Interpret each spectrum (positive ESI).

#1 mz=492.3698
100.0757 (100, C5H10NO+), 118.0864 (26, C5H12NO2+), 184.0737 (10, C9H12O4+•), 200.1285 (9, C10H18NO3+), 215.1797 (8, C16H23+), 321.2577 (8), 339.2683 (9), 456.3477 (76, C29H46NO3+ loss of 2 H2O), 457.3516 (28), 474.3589 (17, C29H48NO4+ loss of H2O)
Identity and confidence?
Likely Val-DCA, CC(C)C(NC(=O)CCC(C)C1CCC2C3CCC4CC(O)CCC4(C)C3CC(O)C12C)C(=O)O or a close isomer (C29H49NO5, [M+H]+). Class: Steroids and steroid derivatives. (p = 0.72). Retention time: 4.7 min.

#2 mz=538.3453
60.0811 (5, C3H10N+), 86.0964 (17, C5H12N+), 95.0854 (4), 104.1070 (67, C5H14NO+), 105.1102 (4), 124.9999 (5, C2H6O4P+), 148.0605 (5, C5H10NO4+), 184.0735 (100, C5H15NO4P+), 185.0772 (8), 520.3401 (5, C26H51NO7P+ loss of H2O)
Annotation?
Likely the lipid LPC 18:1;O (C26H52NO8P, [M+H]+). (p = 0.89). Retention time: 4.9 min.

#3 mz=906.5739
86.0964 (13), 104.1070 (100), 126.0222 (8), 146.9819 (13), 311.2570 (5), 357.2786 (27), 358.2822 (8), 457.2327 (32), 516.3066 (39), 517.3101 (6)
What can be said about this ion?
Fragments with one fitting formula: 104.1070 C5H14NO+, 86.0964 C5H12N+. Possible markers: 104.1070 (choline). Retention time: 5.0 min.

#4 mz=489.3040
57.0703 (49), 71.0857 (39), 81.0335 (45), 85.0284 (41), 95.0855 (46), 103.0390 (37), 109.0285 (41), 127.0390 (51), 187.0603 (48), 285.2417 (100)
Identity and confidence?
Fragments with one fitting formula: 103.0390 C4H7O3+, 95.0855 C7H11+, 85.0284 C4H5O2+, 71.0857 C5H11+, 57.0703 C4H9+. Retention time: 5.3 min.

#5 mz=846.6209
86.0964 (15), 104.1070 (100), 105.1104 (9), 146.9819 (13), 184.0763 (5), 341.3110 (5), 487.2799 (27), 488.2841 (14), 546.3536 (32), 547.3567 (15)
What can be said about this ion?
Fragments with one fitting formula: 104.1070 C5H14NO+, 86.0964 C5H12N+. Possible markers: 104.1070 (choline). Retention time: 5.5 min.

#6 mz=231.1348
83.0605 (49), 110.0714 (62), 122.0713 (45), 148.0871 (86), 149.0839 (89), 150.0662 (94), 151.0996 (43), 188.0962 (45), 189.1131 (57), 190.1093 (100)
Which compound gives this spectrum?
Fragments with one fitting formula: 83.0605 C4H7N2+. Retention time: 5.9 min.

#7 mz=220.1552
97.0760 (30, C5H9N2+), 110.0715 (45, C5H8N3+), 111.0918 (42, C6H11N2+), 112.0870 (75, C5H10N3+), 136.0869 (36, C7H10N3+ loss of C4H8N2), 137.0822 (89, C6H9N4+ loss of C5H9N), 138.1026 (54, C7H12N3+ loss of C4H6N2), 178.1089 (69, C8H12N5+ loss of C3H6), 179.0928 (100), 220.1565 (29, C11H18N5+ (precursor))
What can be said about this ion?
Tentative composition C11H18N5+. (p = 0.52). Retention time: 6.0 min.

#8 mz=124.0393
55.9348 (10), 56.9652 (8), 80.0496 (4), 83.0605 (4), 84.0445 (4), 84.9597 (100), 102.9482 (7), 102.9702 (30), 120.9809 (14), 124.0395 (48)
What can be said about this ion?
Tentative composition C6H6NO2+. This spectrum alone may not be enough to confirm it. Some main peaks are unassigned, so the spectrum may be mixed. Retention time: 8.2 min.

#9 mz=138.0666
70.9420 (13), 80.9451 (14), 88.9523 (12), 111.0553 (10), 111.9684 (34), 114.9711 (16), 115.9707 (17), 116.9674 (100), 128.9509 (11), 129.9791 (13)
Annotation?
Tentative composition C6H8N3O+. This spectrum alone may not be enough to confirm it. Some main peaks are unassigned, so the spectrum may be mixed. Retention time: 8.6 min.

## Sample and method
Species: Mus musculus
MS platform: Q-Exactive
Preparation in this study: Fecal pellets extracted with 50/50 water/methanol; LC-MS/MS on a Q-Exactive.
Material: feces
Genotype: LDLR knockout
Time: collection 11
Cage: 4
Dose: 8 weeks
Latitude and longitude as deposited: 32.84 N, 117.26 W
Extract: 50/50 water/methanol
Treatment: room air control
Medium: high-fat diet
Setting: On counter
Dataset: Mouse Fecal Metabolites
